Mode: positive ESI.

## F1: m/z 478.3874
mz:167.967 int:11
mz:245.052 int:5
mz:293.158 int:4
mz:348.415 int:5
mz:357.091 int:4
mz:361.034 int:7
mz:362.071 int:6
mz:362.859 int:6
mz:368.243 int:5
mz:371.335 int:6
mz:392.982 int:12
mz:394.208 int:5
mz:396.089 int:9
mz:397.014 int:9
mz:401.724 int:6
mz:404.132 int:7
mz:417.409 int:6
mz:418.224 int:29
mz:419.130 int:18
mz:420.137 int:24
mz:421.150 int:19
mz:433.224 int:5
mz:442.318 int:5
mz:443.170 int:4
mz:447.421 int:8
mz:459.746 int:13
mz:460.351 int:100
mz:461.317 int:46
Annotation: Tentative composition C29H52NO4+. This scan alone may not settle the call. RT = 31.3 min

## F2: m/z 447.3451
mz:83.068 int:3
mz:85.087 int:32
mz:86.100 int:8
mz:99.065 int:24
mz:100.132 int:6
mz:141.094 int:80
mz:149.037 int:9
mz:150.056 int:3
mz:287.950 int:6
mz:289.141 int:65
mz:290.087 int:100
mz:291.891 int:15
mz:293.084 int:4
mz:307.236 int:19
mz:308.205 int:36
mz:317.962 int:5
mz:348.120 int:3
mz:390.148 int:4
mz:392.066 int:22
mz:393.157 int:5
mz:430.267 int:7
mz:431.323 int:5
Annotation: Tentative composition C28H47O4+. Some main peaks are unassigned, so the spectrum may be mixed. RT = 29.4 min

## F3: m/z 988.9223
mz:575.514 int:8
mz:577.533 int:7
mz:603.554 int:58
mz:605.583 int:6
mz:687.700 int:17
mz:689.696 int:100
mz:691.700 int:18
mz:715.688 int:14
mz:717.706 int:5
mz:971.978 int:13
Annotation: Tentative composition C63H122NO6+. RT = 29.9 min

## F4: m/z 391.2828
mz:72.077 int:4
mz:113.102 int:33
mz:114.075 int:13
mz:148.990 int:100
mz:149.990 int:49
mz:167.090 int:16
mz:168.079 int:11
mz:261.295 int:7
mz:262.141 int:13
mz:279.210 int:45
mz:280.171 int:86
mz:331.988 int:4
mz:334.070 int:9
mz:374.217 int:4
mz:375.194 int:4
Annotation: Tentative composition C24H39O4+. Some main peaks are unassigned, so the spectrum may be mixed. RT = 30.7 min

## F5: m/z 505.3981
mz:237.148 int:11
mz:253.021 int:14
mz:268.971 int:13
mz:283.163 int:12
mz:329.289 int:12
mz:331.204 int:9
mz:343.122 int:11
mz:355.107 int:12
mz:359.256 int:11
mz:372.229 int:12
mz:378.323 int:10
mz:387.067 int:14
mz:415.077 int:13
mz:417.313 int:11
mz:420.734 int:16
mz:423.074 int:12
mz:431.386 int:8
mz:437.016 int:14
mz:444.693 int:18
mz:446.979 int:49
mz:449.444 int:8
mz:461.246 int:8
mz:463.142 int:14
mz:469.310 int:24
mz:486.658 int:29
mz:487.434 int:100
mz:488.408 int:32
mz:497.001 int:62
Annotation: Tentative composition C30H53N2O4+. This scan alone may not settle the call. Some main peaks are unassigned, so the spectrum may be mixed. RT = 30.3 min

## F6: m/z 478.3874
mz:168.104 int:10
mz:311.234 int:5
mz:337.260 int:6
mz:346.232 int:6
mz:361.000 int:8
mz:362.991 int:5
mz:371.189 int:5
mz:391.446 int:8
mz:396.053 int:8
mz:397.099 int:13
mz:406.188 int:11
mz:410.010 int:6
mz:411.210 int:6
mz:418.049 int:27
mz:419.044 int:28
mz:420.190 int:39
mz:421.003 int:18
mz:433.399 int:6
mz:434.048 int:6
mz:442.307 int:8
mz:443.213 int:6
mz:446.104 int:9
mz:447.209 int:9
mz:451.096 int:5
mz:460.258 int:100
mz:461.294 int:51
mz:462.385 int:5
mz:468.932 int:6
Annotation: Tentative composition C29H52NO4+. This scan alone may not settle the call. Some main peaks are unassigned, so the spectrum may be mixed. RT = 30.8 min

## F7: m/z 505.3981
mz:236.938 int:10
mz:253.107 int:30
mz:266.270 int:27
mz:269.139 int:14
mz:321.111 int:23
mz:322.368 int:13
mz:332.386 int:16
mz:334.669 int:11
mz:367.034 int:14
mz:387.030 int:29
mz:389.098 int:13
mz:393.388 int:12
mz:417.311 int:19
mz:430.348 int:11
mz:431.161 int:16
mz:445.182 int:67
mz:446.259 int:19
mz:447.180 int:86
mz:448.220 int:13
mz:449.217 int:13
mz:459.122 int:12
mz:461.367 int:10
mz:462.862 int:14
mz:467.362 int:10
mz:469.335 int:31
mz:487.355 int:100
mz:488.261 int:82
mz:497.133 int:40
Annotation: Tentative composition C30H53N2O4+. This scan alone may not settle the call. RT = 29.8 min

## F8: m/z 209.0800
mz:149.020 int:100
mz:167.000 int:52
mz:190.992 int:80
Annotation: Tentative composition C11H13O4+. Some main peaks are unassigned, so the spectrum may be mixed. RT = 29.9 min

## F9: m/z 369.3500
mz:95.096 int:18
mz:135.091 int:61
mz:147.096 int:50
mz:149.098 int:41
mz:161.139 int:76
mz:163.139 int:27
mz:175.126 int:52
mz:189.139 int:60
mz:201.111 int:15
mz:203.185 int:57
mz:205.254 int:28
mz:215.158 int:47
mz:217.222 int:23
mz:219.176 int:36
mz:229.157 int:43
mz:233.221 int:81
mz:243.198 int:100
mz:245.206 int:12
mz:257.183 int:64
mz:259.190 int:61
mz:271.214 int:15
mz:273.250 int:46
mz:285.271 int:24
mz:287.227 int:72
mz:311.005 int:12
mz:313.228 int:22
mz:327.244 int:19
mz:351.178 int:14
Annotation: Composition C27H45+; not identified further. This scan alone may not settle the call. Some main peaks are unassigned, so the spectrum may be mixed. RT = 30.7 min

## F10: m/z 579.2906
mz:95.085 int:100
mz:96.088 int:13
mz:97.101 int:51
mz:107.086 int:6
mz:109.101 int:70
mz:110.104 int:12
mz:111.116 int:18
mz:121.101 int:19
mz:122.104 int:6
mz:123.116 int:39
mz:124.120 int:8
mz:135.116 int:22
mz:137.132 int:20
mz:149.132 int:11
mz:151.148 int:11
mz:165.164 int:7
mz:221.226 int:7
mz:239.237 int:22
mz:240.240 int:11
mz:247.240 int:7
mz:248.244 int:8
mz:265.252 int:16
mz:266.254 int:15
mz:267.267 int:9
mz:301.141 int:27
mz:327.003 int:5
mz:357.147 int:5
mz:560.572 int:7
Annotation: Tentative composition C32H44NaO8+. Another ion of the same compound would help confirm this. RT = 30.3 min.
Annotated peaks: 95.085: C7H11+; 97.101: C7H13+; 107.086: C8H11+; 109.101: C8H13+; 111.116: C8H15+; 121.101: C9H13+; 123.116: C9H15+; 135.116: C10H15+; 137.132: C10H17+; 149.132: C11H17+; 151.148: C11H19+; 165.164: C12H21+; 221.226: C16H29+; 239.237: C16H31O+; 247.240: C18H31+; 265.252: C18H33O+; 267.267: C18H35O+; 301.141: C16H22NaO4+

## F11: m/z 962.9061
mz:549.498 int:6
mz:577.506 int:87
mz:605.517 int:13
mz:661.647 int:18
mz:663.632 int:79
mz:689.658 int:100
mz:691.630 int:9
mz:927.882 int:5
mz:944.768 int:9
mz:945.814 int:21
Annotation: Composition C61H120NO6+; not identified further. This scan alone may not settle the call. RT = 30.0 min

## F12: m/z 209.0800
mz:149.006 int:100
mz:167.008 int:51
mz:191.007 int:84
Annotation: Tentative composition C11H13O4+. Some main peaks are unassigned, so the spectrum may be mixed. RT = 31.3 min

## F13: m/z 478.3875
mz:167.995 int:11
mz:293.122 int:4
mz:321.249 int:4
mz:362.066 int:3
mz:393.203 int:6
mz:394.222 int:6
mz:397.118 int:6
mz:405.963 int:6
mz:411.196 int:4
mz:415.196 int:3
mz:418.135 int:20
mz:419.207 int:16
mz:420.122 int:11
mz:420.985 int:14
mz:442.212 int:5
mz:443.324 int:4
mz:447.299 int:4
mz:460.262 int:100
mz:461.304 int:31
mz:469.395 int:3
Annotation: Tentative composition C29H52NO4+. Some main peaks are unassigned, so the spectrum may be mixed. RT = 30.2 min

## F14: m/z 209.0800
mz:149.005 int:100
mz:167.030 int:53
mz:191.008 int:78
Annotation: Tentative composition C11H13O4+. This scan alone may not settle the call. Some main peaks are unassigned, so the spectrum may be mixed. RT = 29.5 min

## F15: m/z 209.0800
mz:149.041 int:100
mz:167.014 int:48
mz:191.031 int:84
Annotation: Tentative composition C11H13O4+. This scan alone may not settle the call. Some main peaks are unassigned, so the spectrum may be mixed. RT = 31.8 min

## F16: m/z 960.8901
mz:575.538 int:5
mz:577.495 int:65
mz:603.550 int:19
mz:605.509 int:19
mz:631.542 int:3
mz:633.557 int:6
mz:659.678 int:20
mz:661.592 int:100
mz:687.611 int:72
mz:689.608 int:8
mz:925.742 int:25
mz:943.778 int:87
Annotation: Composition C61H118NO6+; not identified further. This scan alone may not settle the call. Some main peaks are unassigned, so the spectrum may be mixed. RT = 29.4 min

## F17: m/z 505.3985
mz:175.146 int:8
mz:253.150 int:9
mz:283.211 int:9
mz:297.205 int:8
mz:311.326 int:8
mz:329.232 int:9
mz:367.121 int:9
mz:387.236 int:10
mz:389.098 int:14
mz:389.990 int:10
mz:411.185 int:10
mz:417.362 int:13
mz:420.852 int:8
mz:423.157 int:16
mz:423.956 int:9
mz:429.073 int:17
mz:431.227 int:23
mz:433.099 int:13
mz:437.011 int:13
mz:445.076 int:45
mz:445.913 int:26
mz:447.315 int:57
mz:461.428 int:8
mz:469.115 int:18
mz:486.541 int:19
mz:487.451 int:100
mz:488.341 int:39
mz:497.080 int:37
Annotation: Tentative composition C30H53N2O4+. This scan alone may not settle the call. Some main peaks are unassigned, so the spectrum may be mixed. RT = 31.4 min

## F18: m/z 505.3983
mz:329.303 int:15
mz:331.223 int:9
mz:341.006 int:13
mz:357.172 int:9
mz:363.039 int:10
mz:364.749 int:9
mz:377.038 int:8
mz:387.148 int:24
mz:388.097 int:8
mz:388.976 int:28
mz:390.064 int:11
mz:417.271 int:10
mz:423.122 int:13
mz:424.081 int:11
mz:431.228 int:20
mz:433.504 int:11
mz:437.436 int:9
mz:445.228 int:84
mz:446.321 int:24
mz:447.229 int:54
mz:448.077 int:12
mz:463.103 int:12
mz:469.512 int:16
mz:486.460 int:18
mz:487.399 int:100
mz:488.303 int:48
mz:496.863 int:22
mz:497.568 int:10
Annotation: Tentative composition C30H53N2O4+. This scan alone may not settle the call. Some main peaks are unassigned, so the spectrum may be mixed. RT = 31.7 min

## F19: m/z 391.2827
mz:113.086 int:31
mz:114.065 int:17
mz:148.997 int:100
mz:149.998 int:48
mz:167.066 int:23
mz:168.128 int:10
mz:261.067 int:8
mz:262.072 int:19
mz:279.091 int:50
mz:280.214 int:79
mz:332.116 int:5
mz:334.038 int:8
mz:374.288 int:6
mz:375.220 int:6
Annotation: Tentative composition C24H39O4+. This scan alone may not settle the call. Some main peaks are unassigned, so the spectrum may be mixed. RT = 29.3 min

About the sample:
Organism: Homo sapiens
Mass spectrometer: LTQ Velos ETD
Method: LC-MS/MS lipidomics, positive mode
Clinical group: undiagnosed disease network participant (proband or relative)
Material: blood plasma
Title: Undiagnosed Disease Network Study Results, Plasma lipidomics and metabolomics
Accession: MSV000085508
